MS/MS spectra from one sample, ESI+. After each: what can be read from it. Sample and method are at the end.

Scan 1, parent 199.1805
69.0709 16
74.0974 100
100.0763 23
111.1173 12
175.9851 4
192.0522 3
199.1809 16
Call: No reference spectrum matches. No formula scored well. By mass alone: 111.1173 C8H15+, 74.0974 C4H12N+, 69.0709 C5H9+. It comes off at 25.1 min.

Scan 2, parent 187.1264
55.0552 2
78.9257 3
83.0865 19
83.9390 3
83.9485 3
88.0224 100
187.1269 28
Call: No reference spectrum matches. No formula scored well. By mass alone: 83.0865 C6H11+. It comes off at 25.1 min.

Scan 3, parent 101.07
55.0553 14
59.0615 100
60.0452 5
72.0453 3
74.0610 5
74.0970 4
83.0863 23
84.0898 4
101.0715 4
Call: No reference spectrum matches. No formula scored well. By mass alone: 74.0610 C3H8NO+, 59.0615 C2H7N2+, 55.0553 C4H7+. It comes off at 25.1 min.

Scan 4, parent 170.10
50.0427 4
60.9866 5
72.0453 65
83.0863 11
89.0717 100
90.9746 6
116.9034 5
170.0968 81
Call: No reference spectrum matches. No formula scored well. By mass alone: 83.0863 C6H11+. It comes off at 25.2 min.

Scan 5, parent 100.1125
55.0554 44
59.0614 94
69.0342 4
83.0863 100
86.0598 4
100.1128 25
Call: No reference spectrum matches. No formula scored well. By mass alone: 83.0863 C6H11+, 55.0554 C4H7+. It comes off at 25.3 min.

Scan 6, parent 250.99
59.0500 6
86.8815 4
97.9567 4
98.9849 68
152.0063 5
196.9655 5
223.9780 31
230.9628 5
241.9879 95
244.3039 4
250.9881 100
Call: Reads as inorganic or metal-containing ion. It comes off at 25.4 min.

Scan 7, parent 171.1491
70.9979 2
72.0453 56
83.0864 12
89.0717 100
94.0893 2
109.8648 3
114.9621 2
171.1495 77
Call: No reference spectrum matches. No formula scored well. By mass alone: 89.0717 C3H9N2O+, 83.0864 C6H11+, 72.0453 C3H6NO+. It comes off at 25.4 min.

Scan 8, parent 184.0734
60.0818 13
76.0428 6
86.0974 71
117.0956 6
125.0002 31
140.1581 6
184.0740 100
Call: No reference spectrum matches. No formula scored well. By mass alone: 86.0974 C5H12N+, 60.0818 C3H10N+. It comes off at 25.5 min.

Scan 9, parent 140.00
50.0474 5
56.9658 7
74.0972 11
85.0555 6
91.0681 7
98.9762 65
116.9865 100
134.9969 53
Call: Reads as inorganic or metal-containing ion. It comes off at 25.6 min.

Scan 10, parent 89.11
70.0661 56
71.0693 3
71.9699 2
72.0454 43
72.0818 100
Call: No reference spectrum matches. No formula scored well. By mass alone: 72.0818 C4H10N+. It comes off at 25.6 min.

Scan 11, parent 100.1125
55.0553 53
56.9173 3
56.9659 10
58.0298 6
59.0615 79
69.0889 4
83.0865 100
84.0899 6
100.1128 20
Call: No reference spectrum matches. No formula scored well. By mass alone: 83.0865 C6H11+, 55.0553 C4H7+. It comes off at 25.6 min.

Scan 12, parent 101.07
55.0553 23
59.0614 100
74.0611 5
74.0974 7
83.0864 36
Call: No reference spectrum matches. No formula scored well. By mass alone: 59.0614 C2H7N2+. It comes off at 25.7 min.

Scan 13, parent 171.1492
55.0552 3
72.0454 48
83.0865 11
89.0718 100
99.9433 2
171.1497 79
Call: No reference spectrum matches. No formula scored well. By mass alone: 89.0718 C3H9N2O+, 83.0865 C6H11+, 72.0454 C3H6NO+. It comes off at 25.8 min.

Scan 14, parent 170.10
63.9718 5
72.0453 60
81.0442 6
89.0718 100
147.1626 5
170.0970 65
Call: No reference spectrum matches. No formula scored well. It comes off at 25.9 min.

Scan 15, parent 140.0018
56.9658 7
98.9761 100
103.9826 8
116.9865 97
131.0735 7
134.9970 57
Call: Reads as inorganic or metal-containing ion. It comes off at 25.9 min.

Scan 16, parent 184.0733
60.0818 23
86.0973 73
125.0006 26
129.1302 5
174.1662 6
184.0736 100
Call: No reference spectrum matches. No formula scored well. By mass alone: 86.0973 C5H12N+, 60.0818 C3H10N+. It comes off at 26.2 min.

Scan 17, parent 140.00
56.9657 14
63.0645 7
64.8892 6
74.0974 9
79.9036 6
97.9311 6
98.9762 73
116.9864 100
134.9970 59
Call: Reads as inorganic or metal-containing ion. It comes off at 26.3 min.

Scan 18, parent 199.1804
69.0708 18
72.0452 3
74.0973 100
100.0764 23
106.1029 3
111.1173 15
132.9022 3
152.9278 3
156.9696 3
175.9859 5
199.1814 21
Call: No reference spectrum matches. No formula scored well. By mass alone: 111.1173 C8H15+, 100.0764 C5H10NO+, 74.0973 C4H12N+, 69.0708 C5H9+. It comes off at 26.3 min.

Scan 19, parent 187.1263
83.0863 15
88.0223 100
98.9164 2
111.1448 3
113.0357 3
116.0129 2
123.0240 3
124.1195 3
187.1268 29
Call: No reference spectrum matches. No formula scored well. By mass alone: 83.0863 C6H11+. It comes off at 26.3 min.

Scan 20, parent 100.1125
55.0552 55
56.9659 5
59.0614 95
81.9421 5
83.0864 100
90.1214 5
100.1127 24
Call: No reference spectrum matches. No formula scored well. By mass alone: 83.0864 C6H11+, 55.0552 C4H7+. It comes off at 26.4 min.

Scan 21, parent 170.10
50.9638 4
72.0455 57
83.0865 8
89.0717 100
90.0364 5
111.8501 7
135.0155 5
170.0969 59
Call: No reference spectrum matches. No formula scored well. By mass alone: 83.0865 C6H11+. It comes off at 26.4 min.

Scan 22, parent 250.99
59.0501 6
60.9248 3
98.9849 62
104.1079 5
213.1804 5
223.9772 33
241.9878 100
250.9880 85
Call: Reads as inorganic or metal-containing ion. It comes off at 26.5 min.

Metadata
Organism: Caulobacter_sp
Mass spectrometer: Q Exactive
Preparation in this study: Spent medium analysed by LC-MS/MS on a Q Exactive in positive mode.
Run details: treatment: bacterial isolate incubation in plant exudates; strain: URHA0033; method: Q Exactive, positive mode, LC-MS/MS; material: spent medium
Dataset: Avena isolates exudates uptake
Keywords: Avena, isolates, exudates, uptake
Repository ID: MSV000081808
